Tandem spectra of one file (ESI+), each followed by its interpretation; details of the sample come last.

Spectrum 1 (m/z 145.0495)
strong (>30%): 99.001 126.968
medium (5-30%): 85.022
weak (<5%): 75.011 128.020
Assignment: Tentative composition C6H9O4+. Some main peaks are unassigned, so the spectrum may be mixed. tR 10.8 min. Energy setting: 35.

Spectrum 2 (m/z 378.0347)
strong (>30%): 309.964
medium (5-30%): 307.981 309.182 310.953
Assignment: Likely inorganic or metal-containing ion. This scan alone may not settle the call. (p = 0.78). tR 10.8 min. Energy setting: 35.

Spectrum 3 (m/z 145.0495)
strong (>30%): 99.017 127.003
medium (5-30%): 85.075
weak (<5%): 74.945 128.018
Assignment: Tentative composition C6H9O4+. Some main peaks are unassigned, so the spectrum may be mixed. tR 10.8 min. Energy setting: 35.

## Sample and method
Listed for the study as a whole: Jatropha curcas, blank sample
Acquired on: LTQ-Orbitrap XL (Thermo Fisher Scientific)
This injection: tissue: fruit; isolate: KDRI2022_SE15_JC0004; dev stage: stage 4; organism: Jatropha curcas
Title: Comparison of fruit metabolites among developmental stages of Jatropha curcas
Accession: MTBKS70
